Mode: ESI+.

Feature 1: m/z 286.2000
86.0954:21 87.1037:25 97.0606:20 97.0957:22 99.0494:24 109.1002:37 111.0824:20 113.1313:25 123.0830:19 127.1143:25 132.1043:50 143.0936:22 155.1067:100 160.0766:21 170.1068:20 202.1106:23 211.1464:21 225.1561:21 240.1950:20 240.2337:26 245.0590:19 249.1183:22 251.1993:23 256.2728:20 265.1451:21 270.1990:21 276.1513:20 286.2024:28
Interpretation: Ion formula probably C15H28NO4+. A better scan would help confirm this. Much of the strong signal is not assigned to this ion. RT = 4.7 min

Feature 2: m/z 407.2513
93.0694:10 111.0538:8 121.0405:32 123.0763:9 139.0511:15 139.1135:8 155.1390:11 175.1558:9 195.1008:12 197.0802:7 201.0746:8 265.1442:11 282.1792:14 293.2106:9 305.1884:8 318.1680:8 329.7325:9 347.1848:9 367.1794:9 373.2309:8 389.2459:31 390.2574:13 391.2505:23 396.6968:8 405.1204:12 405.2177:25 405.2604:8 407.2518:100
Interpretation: Small ions: 93.0694 C7H9+. RT = 5.2 min

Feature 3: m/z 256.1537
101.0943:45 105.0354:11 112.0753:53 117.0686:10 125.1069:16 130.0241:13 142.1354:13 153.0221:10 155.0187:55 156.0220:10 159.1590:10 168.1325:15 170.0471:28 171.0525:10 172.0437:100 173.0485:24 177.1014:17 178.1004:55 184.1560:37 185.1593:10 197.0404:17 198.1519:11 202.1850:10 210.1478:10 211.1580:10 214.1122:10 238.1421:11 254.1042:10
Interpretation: Neutral losses: H2O to 238.1421. Small ions: 125.1069 C7H13N2+. RT = 3.9 min

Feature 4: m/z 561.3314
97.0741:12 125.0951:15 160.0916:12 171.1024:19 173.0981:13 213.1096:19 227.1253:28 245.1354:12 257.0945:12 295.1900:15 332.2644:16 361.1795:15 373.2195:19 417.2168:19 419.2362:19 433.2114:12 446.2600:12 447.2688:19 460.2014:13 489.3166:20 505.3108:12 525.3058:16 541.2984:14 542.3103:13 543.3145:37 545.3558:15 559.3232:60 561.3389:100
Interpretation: Small ions: 171.1024 C9H15O3+. RT = 5.2 min

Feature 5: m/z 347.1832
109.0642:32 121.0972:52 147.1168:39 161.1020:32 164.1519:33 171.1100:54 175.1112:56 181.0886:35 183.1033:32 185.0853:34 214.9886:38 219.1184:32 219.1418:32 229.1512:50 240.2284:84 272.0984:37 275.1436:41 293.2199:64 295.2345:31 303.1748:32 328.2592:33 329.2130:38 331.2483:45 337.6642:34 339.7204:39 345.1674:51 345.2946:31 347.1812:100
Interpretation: Ion formula probably C18H28NaO5+. Another ion of the same compound would help confirm this. Much of the strong signal is not assigned to this ion. RT = 4.6 min

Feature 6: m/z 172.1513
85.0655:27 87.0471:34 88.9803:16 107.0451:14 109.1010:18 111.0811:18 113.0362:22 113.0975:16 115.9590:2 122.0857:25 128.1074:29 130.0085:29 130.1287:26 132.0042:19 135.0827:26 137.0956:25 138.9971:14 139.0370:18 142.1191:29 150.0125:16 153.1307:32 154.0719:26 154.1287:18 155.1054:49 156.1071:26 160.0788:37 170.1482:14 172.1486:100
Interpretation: Unknown. RT = 4.8 min

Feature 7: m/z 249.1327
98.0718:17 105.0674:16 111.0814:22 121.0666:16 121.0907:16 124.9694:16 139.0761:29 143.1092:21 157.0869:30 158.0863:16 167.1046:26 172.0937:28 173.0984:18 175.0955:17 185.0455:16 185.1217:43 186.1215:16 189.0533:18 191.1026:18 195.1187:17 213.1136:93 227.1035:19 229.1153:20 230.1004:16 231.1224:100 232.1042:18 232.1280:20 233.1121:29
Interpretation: Neutral losses: H2O to 231.1224. Small ions: 157.0869 C8H13O3+, 111.0814 C7H11O+. RT = 3.0 min

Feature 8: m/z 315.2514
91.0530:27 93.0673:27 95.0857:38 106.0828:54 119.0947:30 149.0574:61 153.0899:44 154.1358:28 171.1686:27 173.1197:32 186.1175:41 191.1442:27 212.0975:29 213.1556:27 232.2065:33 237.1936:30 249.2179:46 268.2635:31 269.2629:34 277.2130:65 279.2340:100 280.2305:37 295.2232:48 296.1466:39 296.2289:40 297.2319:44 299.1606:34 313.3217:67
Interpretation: Small ions: 95.0857 C7H11+. RT = 5.5 min

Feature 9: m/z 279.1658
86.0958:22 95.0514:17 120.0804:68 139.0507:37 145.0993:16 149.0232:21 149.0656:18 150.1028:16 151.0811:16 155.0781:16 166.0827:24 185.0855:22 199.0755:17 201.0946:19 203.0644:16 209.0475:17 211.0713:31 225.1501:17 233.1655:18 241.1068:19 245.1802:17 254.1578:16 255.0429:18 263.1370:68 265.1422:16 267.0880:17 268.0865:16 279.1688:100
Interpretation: Small ions: 86.0958 C5H12N+. Often a marker: 86.0958 (leucine or isoleucine immonium); isomers are possible. RT = 3.0 min

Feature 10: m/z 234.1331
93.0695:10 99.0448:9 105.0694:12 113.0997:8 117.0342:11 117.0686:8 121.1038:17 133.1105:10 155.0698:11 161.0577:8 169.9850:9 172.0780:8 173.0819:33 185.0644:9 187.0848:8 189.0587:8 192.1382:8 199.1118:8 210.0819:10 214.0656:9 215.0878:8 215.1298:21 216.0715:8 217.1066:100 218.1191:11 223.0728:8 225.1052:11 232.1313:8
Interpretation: Ion formula probably C10H20NO5+. RT = 3.1 min.
Chance of each structure for C10H16O5 [M+NH4]+: Lactone G (AA-DEG), O=C1CCCCC(=O)OCCOCCO1 30% | none of these 70%
Assigned peaks: 217.1066: C10H17O5+ loss of NH3 | 173.0819: C8H13O4+ loss of C2H7NO | 155.0698: C8H11O3+ loss of C2H9NO2 | 117.0342: C8H5O+ | 105.0694: C8H9+ | 99.0448: C5H7O2+ | 93.0695: C7H9+

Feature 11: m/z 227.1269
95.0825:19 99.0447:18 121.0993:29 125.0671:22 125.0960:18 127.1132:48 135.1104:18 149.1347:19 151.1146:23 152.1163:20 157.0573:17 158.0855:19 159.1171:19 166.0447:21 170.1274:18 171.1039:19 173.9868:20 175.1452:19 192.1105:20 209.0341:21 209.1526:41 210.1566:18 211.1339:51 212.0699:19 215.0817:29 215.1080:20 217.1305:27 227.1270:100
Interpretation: Ion formula probably C12H19O4+. A better scan would help confirm this. Much of the strong signal is not assigned to this ion. RT = 4.5 min

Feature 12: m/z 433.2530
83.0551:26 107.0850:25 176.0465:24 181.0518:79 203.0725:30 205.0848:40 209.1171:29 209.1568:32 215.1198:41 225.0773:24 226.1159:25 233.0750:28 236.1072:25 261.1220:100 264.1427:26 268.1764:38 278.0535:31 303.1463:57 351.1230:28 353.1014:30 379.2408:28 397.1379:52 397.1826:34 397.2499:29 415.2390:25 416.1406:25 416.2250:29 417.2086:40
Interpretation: Neutral losses: NH3 to 416.2250. Small ions: 107.0850 C8H11+. RT = 3.4 min

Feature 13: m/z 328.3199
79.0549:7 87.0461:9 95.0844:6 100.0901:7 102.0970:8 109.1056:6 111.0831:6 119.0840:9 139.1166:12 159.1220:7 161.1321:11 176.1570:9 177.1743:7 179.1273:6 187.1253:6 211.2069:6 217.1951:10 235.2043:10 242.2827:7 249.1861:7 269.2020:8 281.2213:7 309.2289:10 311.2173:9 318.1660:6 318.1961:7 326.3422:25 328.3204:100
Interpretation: Small ions: 79.0549 C6H7+. RT = 5.7 min

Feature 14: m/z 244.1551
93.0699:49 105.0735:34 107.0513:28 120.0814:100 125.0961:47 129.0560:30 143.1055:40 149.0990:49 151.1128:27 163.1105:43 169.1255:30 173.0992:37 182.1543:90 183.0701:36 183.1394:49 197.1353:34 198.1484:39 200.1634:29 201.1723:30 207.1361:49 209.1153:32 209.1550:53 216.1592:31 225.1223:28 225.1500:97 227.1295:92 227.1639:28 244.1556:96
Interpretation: Ion formula C12H22NO4+; adduct and structure open. RT = 3.5 min

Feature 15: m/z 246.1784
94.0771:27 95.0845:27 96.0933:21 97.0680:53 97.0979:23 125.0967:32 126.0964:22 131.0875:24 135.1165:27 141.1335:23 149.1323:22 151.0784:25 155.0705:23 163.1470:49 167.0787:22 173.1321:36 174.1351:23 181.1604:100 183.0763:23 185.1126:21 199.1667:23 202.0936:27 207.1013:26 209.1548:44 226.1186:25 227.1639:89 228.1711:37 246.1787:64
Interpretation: Ion formula probably C13H25O4+. What was isolated is the M+1 isotope of that ion. RT = 4.8 min

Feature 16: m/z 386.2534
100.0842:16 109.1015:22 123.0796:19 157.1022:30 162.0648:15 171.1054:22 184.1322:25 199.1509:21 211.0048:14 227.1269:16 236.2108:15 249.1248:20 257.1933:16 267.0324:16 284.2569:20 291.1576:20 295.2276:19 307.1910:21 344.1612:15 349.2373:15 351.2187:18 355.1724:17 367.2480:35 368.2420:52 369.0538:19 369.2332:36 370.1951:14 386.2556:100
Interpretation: Ion formula probably C20H36NO6+. RT = 4.4 min

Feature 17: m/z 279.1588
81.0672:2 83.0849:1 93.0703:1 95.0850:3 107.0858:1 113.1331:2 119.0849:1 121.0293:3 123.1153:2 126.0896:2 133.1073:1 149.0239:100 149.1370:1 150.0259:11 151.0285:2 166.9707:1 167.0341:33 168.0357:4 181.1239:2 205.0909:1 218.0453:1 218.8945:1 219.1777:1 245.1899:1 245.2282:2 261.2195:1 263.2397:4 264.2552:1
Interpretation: Tentatively MEHP, CCCCC(CC)COC(=O)c1ccccc1C(=O)O (C16H22O4, [M+H]+). Likely class: Benzene and substituted derivatives. RT = 5.9 min.
Chance of each structure for C16H22O4 [M+H]+: MEHP, CCCCC(CC)COC(=O)c1ccccc1C(=O)O 63% | Octyl hydrogen phthalate, CCCCCCCCOC(=O)c1ccccc1C(=O)O 4% | none of these 33%
Assigned peaks: 167.0341: C8H7O4+ | 149.0239: C8H5O3+

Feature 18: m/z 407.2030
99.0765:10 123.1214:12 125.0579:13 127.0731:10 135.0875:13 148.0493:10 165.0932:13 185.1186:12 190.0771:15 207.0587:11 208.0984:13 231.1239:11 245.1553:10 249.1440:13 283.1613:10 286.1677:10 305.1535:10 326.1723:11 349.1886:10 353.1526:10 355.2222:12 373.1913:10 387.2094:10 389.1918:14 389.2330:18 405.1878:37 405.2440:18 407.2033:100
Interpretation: Neutral losses: H2O to 389.1918. RT = 3.6 min

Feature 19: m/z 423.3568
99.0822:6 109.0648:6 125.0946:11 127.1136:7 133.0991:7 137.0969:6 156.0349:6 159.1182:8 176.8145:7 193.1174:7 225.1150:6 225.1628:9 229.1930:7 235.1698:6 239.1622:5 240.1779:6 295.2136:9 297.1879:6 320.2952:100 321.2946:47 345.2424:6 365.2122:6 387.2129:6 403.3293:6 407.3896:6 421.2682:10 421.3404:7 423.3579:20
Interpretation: Small ions: 137.0969 C9H13O+. RT = 5.9 min

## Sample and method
Organism: Homo sapiens
Instrument: maXis
Preparation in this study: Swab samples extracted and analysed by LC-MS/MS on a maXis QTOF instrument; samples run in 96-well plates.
Run details: material: skin of right hand
Title: Amazon skin and environmental samples
MassIVE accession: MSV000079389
